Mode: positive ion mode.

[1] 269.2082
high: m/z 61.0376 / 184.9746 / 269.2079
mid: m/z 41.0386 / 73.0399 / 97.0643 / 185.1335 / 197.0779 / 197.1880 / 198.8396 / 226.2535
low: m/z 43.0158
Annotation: Fragments with one fitting formula: 41.0386 C3H5+.

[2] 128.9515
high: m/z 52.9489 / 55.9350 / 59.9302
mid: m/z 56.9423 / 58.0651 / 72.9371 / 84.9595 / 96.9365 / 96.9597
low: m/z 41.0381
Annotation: Likely inorganic or metal-containing ion. Estimated probability 0.80.

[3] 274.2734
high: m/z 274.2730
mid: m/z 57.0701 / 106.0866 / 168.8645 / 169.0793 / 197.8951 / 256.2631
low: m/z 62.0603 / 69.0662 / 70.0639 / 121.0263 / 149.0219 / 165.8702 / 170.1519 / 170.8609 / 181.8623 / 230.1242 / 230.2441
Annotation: [M+H]+ of C16H35NO2; a weak lead is Lauryldiethanolamine, CCCCCCCCCCCCN(CCO)CCO or something close to it. Estimated probability 0.60.
Peak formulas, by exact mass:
  57.0701 C4H9+
  62.0603 C2H8NO+
  106.0866 C4H12NO2+
  256.2631 C16H34NO+ (H2O lost)
  274.2730 precursor
Possible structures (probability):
  Lauryldiethanolamine, CCCCCCCCCCCCN(CCO)CCO as [M+H]+: 0.39
  Palmitic acid, CCCCCCCCCCCCCCCC(=O)O as [M+NH4]+: 0.03
  other: 0.58

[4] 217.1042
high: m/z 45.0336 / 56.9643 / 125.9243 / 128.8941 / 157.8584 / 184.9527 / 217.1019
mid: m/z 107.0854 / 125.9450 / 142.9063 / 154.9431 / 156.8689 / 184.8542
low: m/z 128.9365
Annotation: Fragments with one fitting formula: 107.0854 C8H11+, 45.0336 C2H5O+.

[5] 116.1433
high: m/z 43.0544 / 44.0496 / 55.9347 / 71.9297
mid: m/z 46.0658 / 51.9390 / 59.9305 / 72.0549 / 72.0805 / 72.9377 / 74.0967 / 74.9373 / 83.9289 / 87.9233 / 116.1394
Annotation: Likely formula C7H17N ([M+H]+, ion C7H18N+). Some main peaks are unassigned, so the spectrum may be mixed.

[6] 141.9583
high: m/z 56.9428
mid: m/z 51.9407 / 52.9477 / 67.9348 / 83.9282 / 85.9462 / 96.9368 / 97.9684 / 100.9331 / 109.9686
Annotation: Likely inorganic or metal-containing ion. Estimated probability 0.80.

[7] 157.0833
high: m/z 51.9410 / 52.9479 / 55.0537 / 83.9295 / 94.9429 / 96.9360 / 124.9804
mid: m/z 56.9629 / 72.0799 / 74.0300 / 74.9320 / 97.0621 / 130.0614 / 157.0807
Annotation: Likely inorganic or metal-containing ion. Estimated probability 0.80.

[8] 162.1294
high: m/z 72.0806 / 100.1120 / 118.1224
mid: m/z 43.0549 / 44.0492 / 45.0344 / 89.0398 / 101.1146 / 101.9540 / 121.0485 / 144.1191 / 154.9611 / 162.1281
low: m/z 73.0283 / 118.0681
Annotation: Losses from the precursor: H2O to 144.1191. Fragments with one fitting formula: 100.1120 C6H14N+, 72.0806 C4H10N+, 44.0492 C2H6N+, 43.0549 C3H7+.

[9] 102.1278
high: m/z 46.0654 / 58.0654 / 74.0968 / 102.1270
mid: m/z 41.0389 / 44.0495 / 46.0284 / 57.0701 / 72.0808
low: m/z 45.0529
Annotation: [M+H]+ of C6H15N, probably Triethylamine, CCN(CC)CC. Estimated probability 0.80.
Peak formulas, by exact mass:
  41.0389 C3H5+ (C3H11N lost)
  44.0495 C2H6N+ (C4H10 lost)
  46.0654 C2H8N+ (C4H8 lost)
  57.0701 C4H9+ (C2H7N lost)
  58.0654 C3H8N+ (C3H8 lost)
  72.0808 C4H10N+ (C2H6 lost)
  74.0968 C4H12N+ (C2H4 lost)
  102.1270 precursor
Possible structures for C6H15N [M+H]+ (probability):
  Triethylamine, CCN(CC)CC: 0.80
  other: 0.20

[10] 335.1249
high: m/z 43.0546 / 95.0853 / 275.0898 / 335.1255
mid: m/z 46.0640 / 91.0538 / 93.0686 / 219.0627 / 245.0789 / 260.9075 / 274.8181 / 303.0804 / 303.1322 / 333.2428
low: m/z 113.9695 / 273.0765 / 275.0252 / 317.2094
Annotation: Tentative composition C19H20NaO4+. Estimated probability 0.59.
Peak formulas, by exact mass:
  43.0546 C3H7+
  91.0538 C7H7+
  93.0686 C7H9+
  95.0853 C7H11+
  219.0627 C10H12NaO4+
  335.1255 precursor

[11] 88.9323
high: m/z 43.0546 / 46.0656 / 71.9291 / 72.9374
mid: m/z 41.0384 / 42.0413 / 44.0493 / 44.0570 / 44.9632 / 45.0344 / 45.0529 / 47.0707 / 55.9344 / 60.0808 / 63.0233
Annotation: Probably not a sample metabolite as such: iron adduct ion, FeHO2+. Estimated probability 0.97.

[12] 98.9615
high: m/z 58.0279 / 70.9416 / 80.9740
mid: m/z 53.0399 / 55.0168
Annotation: Likely inorganic or metal-containing ion. Estimated probability 0.80.

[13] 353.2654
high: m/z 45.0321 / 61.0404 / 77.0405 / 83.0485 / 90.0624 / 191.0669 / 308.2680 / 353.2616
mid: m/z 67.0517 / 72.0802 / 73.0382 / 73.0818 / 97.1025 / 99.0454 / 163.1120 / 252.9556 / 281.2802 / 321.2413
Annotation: Fragments with one fitting formula: 72.0802 C4H10N+.

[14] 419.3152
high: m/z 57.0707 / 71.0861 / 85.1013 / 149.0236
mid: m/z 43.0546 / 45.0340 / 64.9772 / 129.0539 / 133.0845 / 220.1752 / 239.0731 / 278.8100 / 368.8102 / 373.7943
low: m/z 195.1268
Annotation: Tentative formulas, best first: C26H43O4+ (score 0.78, explains 55%). Top candidate: [M+H]+ of C26H42O4. Assuming C26H43O4+: peaks explained: 149.0236 C8H5O3+, 129.0539 C6H9O3+, 85.1013 C6H13+, 71.0861 C5H11+, 57.0707 C4H9+, 45.0340 C2H5O+, 43.0546 C3H7+. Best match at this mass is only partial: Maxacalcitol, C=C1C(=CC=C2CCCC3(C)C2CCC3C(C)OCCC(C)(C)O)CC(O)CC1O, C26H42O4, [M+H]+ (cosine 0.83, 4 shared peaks).

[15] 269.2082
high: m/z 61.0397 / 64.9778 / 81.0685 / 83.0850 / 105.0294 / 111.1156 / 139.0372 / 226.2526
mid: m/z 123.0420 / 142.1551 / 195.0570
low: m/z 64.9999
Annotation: Fragments with one fitting formula: 111.1156 C8H15+.

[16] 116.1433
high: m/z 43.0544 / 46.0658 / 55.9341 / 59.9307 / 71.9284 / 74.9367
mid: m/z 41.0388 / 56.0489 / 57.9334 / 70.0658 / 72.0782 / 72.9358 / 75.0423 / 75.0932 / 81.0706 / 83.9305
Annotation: Likely formula C7H17N ([M+H]+, ion C7H18N+). Some main peaks are unassigned, so the spectrum may be mixed.

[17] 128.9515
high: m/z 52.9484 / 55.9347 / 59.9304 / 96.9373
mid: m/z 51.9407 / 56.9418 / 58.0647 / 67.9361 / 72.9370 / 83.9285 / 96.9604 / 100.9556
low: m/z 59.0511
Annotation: Likely inorganic or metal-containing ion. Estimated probability 0.80.

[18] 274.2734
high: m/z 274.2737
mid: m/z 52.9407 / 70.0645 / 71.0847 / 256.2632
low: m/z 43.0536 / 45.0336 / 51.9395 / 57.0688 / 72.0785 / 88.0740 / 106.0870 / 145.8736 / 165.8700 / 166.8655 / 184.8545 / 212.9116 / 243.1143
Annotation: [M+H]+ of C16H35NO2; a weak lead is Lauryldiethanolamine, CCCCCCCCCCCCN(CCO)CCO or something close to it. Estimated probability 0.60.
Peak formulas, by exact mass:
  43.0536 C3H7+
  45.0336 C2H5O+
  57.0688 C4H9+
  70.0645 C4H8N+
  71.0847 C5H11+
  106.0870 C4H12NO2+
  256.2632 C16H34NO+ (H2O lost)
  274.2737 precursor
Possible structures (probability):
  Lauryldiethanolamine, CCCCCCCCCCCCN(CCO)CCO as [M+H]+: 0.39
  Palmitic acid, CCCCCCCCCCCCCCCC(=O)O as [M+NH4]+: 0.11
  other: 0.50

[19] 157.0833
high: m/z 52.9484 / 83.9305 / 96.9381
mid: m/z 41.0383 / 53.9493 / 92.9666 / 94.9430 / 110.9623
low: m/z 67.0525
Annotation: Likely inorganic or metal-containing ion. Estimated probability 0.80.

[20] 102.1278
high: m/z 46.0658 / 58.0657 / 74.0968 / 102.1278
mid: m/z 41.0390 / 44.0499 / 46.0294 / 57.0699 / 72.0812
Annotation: [M+H]+ of C6H15N, probably Triethylamine, CCN(CC)CC. Estimated probability 0.80.
Peak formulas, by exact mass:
  41.0390 C3H5+ (C3H11N lost)
  44.0499 C2H6N+ (C4H10 lost)
  46.0658 C2H8N+ (C4H8 lost)
  57.0699 C4H9+ (C2H7N lost)
  58.0657 C3H8N+ (C3H8 lost)
  72.0812 C4H10N+ (C2H6 lost)
  74.0968 C4H12N+ (C2H4 lost)
  102.1278 precursor
Possible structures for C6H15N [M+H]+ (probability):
  Triethylamine, CCN(CC)CC: 0.80
  other: 0.20

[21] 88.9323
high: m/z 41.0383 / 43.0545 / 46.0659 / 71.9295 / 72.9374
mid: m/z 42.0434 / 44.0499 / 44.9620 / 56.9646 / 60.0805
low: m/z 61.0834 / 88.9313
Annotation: Probably not a sample metabolite as such: iron adduct ion, FeHO2+. Estimated probability 0.97.

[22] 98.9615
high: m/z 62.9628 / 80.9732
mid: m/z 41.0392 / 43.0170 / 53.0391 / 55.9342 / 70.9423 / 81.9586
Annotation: Likely inorganic or metal-containing ion. Estimated probability 0.80.

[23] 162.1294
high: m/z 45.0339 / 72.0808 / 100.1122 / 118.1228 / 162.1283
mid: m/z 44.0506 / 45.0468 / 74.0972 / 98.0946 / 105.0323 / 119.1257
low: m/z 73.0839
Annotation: Fragments with one fitting formula: 100.1122 C6H14N+, 72.0808 C4H10N+.

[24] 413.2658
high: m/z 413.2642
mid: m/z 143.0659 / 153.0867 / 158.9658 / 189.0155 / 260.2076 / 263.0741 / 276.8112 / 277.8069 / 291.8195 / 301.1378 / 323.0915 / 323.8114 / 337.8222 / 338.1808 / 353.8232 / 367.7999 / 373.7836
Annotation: Tentative composition C24H38NaO4+. Some main peaks are unassigned, so the spectrum may be mixed.

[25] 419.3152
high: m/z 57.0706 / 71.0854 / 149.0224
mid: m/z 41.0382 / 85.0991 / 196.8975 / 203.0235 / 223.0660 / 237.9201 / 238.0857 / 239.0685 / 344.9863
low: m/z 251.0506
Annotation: Tentative composition C26H43O4+. The call may need more than this one scan. Estimated probability 0.75.
Peak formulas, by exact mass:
  41.0382 C3H5+
  57.0706 C4H9+
  71.0854 C5H11+
  149.0224 C8H5O3+

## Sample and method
Source: Homo sapiens
Acquired on: 6545 Q-TOF LC/MS
Study: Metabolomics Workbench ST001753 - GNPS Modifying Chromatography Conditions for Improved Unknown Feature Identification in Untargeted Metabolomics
